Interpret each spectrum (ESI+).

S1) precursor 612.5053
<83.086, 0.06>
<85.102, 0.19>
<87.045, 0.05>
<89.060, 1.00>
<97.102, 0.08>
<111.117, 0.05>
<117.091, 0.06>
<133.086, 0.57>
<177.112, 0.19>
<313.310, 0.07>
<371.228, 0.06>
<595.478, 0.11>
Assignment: Tentatively CCCCCCCCCCCCCCCCOCCOCCOCCOCCOCCOCCOCCOCCO or a related isomer (C32H66O9, [M+NH4]+). It comes off at 7.7 min.
Ranked candidates for C32H66O9 [M+NH4]+: 0.54 CCCCCCCCCCCCCCCCOCCOCCOCCOCCOCCOCCOCCOCCO; 0.46 something else
Fragment ions: 83.086: C6H11+; 85.102: C6H13+; 87.045: C4H7O2+; 97.102: C7H13+; 111.117: C8H15+; 117.091: C6H13O2+; 313.310: C20H41O2+; 371.228: C16H35O9+; 595.478: C32H67O9+

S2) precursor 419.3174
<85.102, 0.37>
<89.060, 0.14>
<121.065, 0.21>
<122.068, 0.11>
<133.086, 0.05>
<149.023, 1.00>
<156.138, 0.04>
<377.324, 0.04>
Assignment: Likely formula C26H42O4 ([M+H]+, ion C26H43O4+). Class: Benzene and substituted derivatives. It comes off at 7.7 min.
Ranked candidates for C26H42O4 [M+H]+: 0.30 Diisononyl phthalate, CC(C)CCCCCCOC(=O)c1ccccc1C(=O)OCCCCCCC(C)C; 0.06 Bis(3,5,5-trimethylhexyl) phthalate, CC(CCOC(=O)c1ccccc1C(=O)OCCC(C)CC(C)(C)C)CC(C)(C)C; 0.05 Dinonyl phthalate, CCCCCCCCCOC(=O)c1ccccc1C(=O)OCCCCCCCCC; 0.59 something else
Fragment ions: 85.102: C6H13+; 121.065: C8H9O+; 149.023: C8H5O3+

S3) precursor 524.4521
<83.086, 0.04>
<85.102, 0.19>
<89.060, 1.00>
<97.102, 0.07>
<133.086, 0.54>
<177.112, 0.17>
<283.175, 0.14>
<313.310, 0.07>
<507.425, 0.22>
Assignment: Tentatively CCCCCCCCCCCCCCCCOCCOCCOCCOCCOCCOCCO or a related isomer (C28H58O7, [M+NH4]+). Class: Organooxygen compounds. It comes off at 7.7 min.
Ranked candidates for C28H58O7 [M+NH4]+: 0.57 CCCCCCCCCCCCCCCCOCCOCCOCCOCCOCCOCCO; 0.43 something else
Fragment ions: 83.086: C6H11+; 85.102: C6H13+; 97.102: C7H13+; 283.175: C12H27O7+; 507.425: C28H59O7+

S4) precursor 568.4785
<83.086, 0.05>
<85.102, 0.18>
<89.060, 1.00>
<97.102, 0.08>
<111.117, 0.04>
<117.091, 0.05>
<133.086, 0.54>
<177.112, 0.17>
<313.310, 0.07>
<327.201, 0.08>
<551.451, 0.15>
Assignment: Tentatively CCCCCCCCCCCCCCCCOCCOCCOCCOCCOCCOCCOCCO or a related isomer (C30H62O8, [M+NH4]+). Class: Organooxygen compounds. It comes off at 7.7 min.
Ranked candidates for C30H62O8 [M+NH4]+: 0.70 CCCCCCCCCCCCCCCCOCCOCCOCCOCCOCCOCCOCCO; 0.30 something else
Fragment ions: 83.086: C6H11+; 85.102: C6H13+; 97.102: C7H13+; 111.117: C8H15+; 117.091: C6H13O2+; 327.201: C14H31O8+; 551.451: C30H63O8+

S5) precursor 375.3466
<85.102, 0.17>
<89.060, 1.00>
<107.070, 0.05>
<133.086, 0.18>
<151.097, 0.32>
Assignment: [M+H]+ of C22H46O4; probably 2-[2-(2-hexadecoxyethoxy)ethoxy]ethanol, CCCCCCCCCCCCCCCCOCCOCCOCCO or a near isomer. Class: Organooxygen compounds. It comes off at 7.7 min.
Ranked candidates for C22H46O4 [M+H]+: 0.71 2-[2-(2-hexadecoxyethoxy)ethoxy]ethanol, CCCCCCCCCCCCCCCCOCCOCCOCCO; 0.29 something else
Fragment ions: 85.102: C6H13+; 107.070: C4H11O3+; 151.097: C6H15O4+

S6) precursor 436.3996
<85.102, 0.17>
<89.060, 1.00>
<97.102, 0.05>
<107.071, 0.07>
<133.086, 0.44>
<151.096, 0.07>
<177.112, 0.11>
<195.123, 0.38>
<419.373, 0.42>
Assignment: [M+NH4]+ of C24H50O5; probably 2-[2-[2-(2-hexadecoxyethoxy)ethoxy]ethoxy]ethanol, CCCCCCCCCCCCCCCCOCCOCCOCCOCCO or a near isomer. It comes off at 7.7 min.
Ranked candidates for C24H50O5 [M+NH4]+: 0.73 2-[2-[2-(2-hexadecoxyethoxy)ethoxy]ethoxy]ethanol, CCCCCCCCCCCCCCCCOCCOCCOCCOCCO; 0.27 something else
Fragment ions: 85.102: C6H13+; 97.102: C7H13+; 107.071: C4H11O3+; 151.096: C6H15O4+; 195.123: C8H19O5+; 419.373: C24H51O5+

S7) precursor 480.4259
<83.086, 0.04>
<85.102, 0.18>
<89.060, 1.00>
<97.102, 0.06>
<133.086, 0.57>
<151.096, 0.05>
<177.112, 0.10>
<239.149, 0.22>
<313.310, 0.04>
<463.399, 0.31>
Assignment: Tentatively 2-[2-[2-[2-(2-hexadecoxyethoxy)ethoxy]ethoxy]ethoxy]ethanol, CCCCCCCCCCCCCCCCOCCOCCOCCOCCOCCO or a related isomer (C26H54O6, [M+NH4]+). Class: Organooxygen compounds. It comes off at 7.7 min.
Ranked candidates for C26H54O6 [M+NH4]+: 0.69 2-[2-[2-[2-(2-hexadecoxyethoxy)ethoxy]ethoxy]ethoxy]ethanol, CCCCCCCCCCCCCCCCOCCOCCOCCOCCOCCO; 0.31 something else
Fragment ions: 83.086: C6H11+; 85.102: C6H13+; 97.102: C7H13+; 151.096: C6H15O4+; 239.149: C10H23O6+; 463.399: C26H55O6+

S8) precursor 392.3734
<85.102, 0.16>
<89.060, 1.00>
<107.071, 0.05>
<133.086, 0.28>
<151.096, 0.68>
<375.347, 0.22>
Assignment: [M+NH4]+ of C22H46O4; probably 2-[2-(2-hexadecoxyethoxy)ethoxy]ethanol, CCCCCCCCCCCCCCCCOCCOCCOCCO or a near isomer. It comes off at 7.7 min.
Ranked candidates for C22H46O4 [M+NH4]+: 0.71 2-[2-(2-hexadecoxyethoxy)ethoxy]ethanol, CCCCCCCCCCCCCCCCOCCOCCOCCO; 0.29 something else
Fragment ions: 85.102: C6H13+; 107.071: C4H11O3+; 151.096: C6H15O4+; 375.347: C22H47O4+

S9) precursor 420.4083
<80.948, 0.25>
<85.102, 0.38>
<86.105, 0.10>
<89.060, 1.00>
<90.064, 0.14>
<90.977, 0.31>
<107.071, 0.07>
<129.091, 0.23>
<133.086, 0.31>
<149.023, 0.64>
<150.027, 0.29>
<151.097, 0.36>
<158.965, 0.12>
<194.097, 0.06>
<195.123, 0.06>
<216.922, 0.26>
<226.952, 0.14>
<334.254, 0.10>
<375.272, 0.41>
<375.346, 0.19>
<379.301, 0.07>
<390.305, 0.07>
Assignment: Low-mass fragments fit 107.071 C4H11O3+, 89.060 C4H9O2+, 85.102 C6H13+. Commonly read as 89.060 (polyethylene glycol unit), though other structures fit. It comes off at 7.7 min.

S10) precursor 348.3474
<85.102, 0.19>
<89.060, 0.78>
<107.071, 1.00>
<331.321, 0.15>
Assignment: Likely formula C20H42O3 ([M+NH4]+, ion C20H46NO3+). Class: Organooxygen compounds. It comes off at 7.7 min.
Ranked candidates for C20H42O3 [M+NH4]+: 0.45 2-(2-hexadecoxyethoxy)ethanol, CCCCCCCCCCCCCCCCOCCOCCO; 0.55 something else
Fragment ions: 85.102: C6H13+; 107.071: C4H11O3+; 331.321: C20H43O3+

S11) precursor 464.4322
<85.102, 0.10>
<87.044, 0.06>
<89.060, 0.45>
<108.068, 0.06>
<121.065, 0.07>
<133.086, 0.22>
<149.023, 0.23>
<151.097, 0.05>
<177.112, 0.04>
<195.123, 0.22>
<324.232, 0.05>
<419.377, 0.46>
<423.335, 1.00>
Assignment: Low-mass fragments fit 89.060 C4H9O2+, 87.044 C4H7O2+, 85.102 C6H13+. Commonly read as 89.060 (polyethylene glycol unit), though other structures fit. It comes off at 7.7 min.

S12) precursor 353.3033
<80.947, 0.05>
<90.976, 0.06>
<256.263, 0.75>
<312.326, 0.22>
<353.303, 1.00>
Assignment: Tentative composition C20H42NaO3+. Another ion of the same compound would help confirm this. It comes off at 7.7 min.

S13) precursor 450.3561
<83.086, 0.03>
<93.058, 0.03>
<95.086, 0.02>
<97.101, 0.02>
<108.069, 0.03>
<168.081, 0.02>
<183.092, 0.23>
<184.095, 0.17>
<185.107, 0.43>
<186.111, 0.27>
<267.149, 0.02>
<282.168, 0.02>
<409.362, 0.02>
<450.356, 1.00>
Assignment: Low-mass fragments fit 83.086 C6H11+. It comes off at 7.8 min.

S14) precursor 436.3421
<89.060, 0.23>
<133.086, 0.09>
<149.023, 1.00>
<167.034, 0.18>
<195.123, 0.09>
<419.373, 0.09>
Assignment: Tentative composition C26H46NO4+. Class: Benzene and substituted derivatives. It comes off at 7.8 min.
Ranked candidates for C26H42O4 [M+NH4]+: 0.10 Octyl decyl phthalate, CCCCCCCCCCOC(=O)c1ccccc1C(=O)OCCCCCCCC; 0.03 Dinonyl phthalate, CCCCCCCCCOC(=O)c1ccccc1C(=O)OCCCCCCCCC; 0.87 something else
Fragment ions: 149.023: C8H5O3+; 167.034: C8H7O4+

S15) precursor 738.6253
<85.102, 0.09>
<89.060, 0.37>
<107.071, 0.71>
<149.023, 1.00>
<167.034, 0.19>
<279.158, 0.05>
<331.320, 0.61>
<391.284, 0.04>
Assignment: Low-mass fragments fit 107.071 C4H11O3+, 89.060 C4H9O2+, 85.102 C6H13+. Commonly read as 89.060 (polyethylene glycol unit), though other structures fit. It comes off at 7.8 min.

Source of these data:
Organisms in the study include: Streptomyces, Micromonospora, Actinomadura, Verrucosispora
MS platform: Q Exactive
This injection: medium: medium A1; time: 7 days; material: bacterial culture crude extract; extract: ethyl acetate; strain: PTE-031; method: Q Exactive, C18, positive mode
Study: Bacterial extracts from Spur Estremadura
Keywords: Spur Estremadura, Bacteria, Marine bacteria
